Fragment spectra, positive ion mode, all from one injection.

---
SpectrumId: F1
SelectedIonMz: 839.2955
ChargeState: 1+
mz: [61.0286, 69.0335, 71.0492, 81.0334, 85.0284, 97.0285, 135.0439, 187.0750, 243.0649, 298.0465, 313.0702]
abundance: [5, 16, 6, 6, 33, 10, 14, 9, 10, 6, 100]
assignment: ["C2H5O2+", "C4H5O+", "C4H7O+", "C5H5O+", "C4H5O2+", "C5H5O2+", "C8H7O2+", "C12H11O2+", "C14H11O4+", null, "C17H13O6+"]
Call: Tentatively COc1ccc(-c2oc3c(CC=C(C)C)c(OC4OC(CO)C(O)C(O)C4O)cc(O)c3c(=O)c2OC2OC(CO)C(O)C(O)C2OC2OC(C)C(O)C(O)C2O)cc1 or a related isomer (C39H50O20, [M+H]+). Likely class: Flavonoids. (p = 0.51). Elutes at 3.8 min.
Chance of each structure for C39H50O20 [M+H]+: COc1ccc(-c2oc3c(CC=C(C)C)c(OC4OC(CO)C(O)C(O)C4O)cc(O)c3c(=O)c2OC2OC(CO)C(O)C(O)C2OC2OC(C)C(O)C(O)C2O)cc1, p=0.15 | Epimedin A1, COc1ccc(-c2oc3c(CC=C(C)C)c(OC4OC(CO)C(O)C(O)C4O)cc(O)c3c(=O)c2OC2OC(C)C(O)C(OC3OC(CO)C(O)C(O)C3O)C2O)cc1, p=0.06 | Epimedin A, COc1ccc(-c2oc3c(CC=C(C)C)c(OC4OC(CO)C(O)C(O)C4O)cc(O)c3c(=O)c2OC2OC(C)C(O)C(O)C2OC2OC(CO)C(O)C(O)C2O)cc1, p=0.04 | none of these, p=0.75

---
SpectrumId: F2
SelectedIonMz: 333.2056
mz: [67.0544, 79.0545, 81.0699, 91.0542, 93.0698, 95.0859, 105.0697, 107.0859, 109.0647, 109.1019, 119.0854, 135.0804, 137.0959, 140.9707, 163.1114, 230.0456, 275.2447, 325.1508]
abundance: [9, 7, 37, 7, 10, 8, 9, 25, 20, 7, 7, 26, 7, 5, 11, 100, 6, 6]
assignment: ["C5H7+", "C6H7+", "C6H9+", "C7H7+", "C7H9+", "C7H11+", "C8H9+", "C8H11+", "C7H9O+", "C8H13+", "C9H11+", "C9H11O+", "C9H13O+", null, "C11H15O+", null, null, null]
Call: C20H29O4+; most likely C20H28O4 as [M+H]+. No structure assigned. (p = 0.78). Elutes at 5.5 min.

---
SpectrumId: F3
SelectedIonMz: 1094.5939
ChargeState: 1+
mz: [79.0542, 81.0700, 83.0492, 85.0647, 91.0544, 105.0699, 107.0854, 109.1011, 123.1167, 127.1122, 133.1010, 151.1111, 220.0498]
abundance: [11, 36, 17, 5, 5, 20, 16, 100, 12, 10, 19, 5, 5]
assignment: ["C6H7+", "C6H9+", "C5H7O+", "C5H9O+", "C7H7+", "C8H9+", "C8H11+", "C8H13+", "C9H15+", "C8H15O+", "C10H13+", "C10H15O+", null]
Call: C49H92NO25+; most likely C49H88O25 as [M+NH4]+. No structure assigned. Likely class: Fatty Acyls. This scan alone may not settle the call. (p = 0.79). Elutes at 5.6 min.
Chance of each structure for C49H88O25 [M+NH4]+: CCCCCC(CC(CC(=O)OC)OC1OC(CO)C(O)C(O)C1O)OC(=O)CC(CC(CCCCC)OC(=O)CC(O)CC(CCCCC)OC1OC(CO)C(O)C(O)C1O)OC1OC(CO)C(O)C(O)C1O, p=0.33 | CCCCCC(O)CC(CC(=O)OC(CCCCC)CC(CC(=O)OC(CCCCC)CC(CC(=O)OC)OC1OC(CO)C(O)C(O)C1O)OC1OC(CO)C(O)C(O)C1O)OC1OC(CO)C(O)C(O)C1O, p=0.13 | none of these, p=0.54

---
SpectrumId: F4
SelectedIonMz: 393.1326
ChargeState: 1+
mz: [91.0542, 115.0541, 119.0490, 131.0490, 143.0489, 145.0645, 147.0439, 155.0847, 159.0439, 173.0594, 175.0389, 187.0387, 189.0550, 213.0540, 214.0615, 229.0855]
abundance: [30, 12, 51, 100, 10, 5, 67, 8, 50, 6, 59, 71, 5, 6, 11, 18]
assignment: ["C7H7+", "C9H7+", "C8H7O+", "C9H7O+", "C10H7O+", "C10H9O+", "C9H7O2+", "C12H11+", "C10H7O2+", "C11H9O2+", "C10H7O3+", "C11H7O3+", "C11H9O3+", "C13H9O3+", "C13H10O3+•", "C14H13O3+"]
Call: [M+H]+ of C23H20O6; best candidate, uncertain: CC(C)(OC(=O)C=Cc1ccc(O)cc1)C1Cc2c(ccc3ccc(=O)oc23)O1. (p = 0.60). Elutes at 5.8 min.
Chance of each structure for C23H20O6 [M+H]+: CC(C)(OC(=O)C=Cc1ccc(O)cc1)C1Cc2c(ccc3ccc(=O)oc23)O1, p=0.60 | CC(C)(OC(=O)C=Cc1ccc(O)cc1)C1Cc2cc3ccc(=O)oc3cc2O1, p=0.05 | CC1(C)Oc2ccc3ccc(=O)oc3c2CC1OC(=O)C=Cc1ccc(O)cc1, p=0.03 | none of these, p=0.32

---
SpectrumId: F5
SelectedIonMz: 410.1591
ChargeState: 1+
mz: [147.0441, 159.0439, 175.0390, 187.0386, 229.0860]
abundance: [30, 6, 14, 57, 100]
assignment: ["C9H7O2+", "C10H7O2+", "C10H7O3+", "C11H7O3+", "C14H13O3+"]
Call: [M+NH4]+ of C23H20O6; best candidate, uncertain: CC(C)(OC(=O)C=Cc1ccc(O)cc1)C1Cc2c(ccc3ccc(=O)oc23)O1. Likely class: Coumarins and derivatives. (p = 0.62). Elutes at 5.8 min.
Chance of each structure for C23H20O6 [M+NH4]+: CC(C)(OC(=O)C=Cc1ccc(O)cc1)C1Cc2c(ccc3ccc(=O)oc23)O1, p=0.62 | CC1(C)Oc2ccc3ccc(=O)oc3c2CC1OC(=O)C=Cc1ccc(O)cc1, p=0.04 | none of these, p=0.34

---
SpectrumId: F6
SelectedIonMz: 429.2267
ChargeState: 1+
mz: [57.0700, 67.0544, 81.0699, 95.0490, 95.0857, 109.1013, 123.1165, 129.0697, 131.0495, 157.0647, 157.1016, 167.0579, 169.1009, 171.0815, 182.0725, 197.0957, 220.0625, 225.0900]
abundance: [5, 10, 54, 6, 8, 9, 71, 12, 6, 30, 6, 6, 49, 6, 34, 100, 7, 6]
assignment: ["C4H9+", "C5H7+", "C6H9+", "C6H7O+", "C7H11+", "C8H13+", "C9H15+", "C10H9+", "C9H7O+", "C11H9O+", "C12H13+", null, "C13H13+", null, "C13H10O+•", "C14H13O+", null, "C15H13O2+"]
Call: [M+H]+ of C25H32O6; best candidate, uncertain: Chaetopenoid B, C=C(C(=O)O)C1(O)CC2(C)C(=CC1=O)C=CC(OC(=O)C=CC(C)=CC(C)CC)C2C. (p = 0.54). Elutes at 6.0 min.
Chance of each structure for C25H32O6 [M+H]+: Chaetopenoid B, C=C(C(=O)O)C1(O)CC2(C)C(=CC1=O)C=CC(OC(=O)C=CC(C)=CC(C)CC)C2C, p=0.54 | Dictyopanine B, C=C(C=O)CC1C(=O)C=C2C(OC(=O)C=CC(C)=CC(C)CC)CCC(C(=O)O)C21C, p=0.05 | none of these, p=0.41

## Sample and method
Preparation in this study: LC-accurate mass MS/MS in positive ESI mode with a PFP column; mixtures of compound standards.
Run details: method: positive ESI, PFP column; material: mixture of reference compounds (metabolites and exposome chemicals); run type: standard
Study: 2022 CASMI Contest - Raw Data
Repository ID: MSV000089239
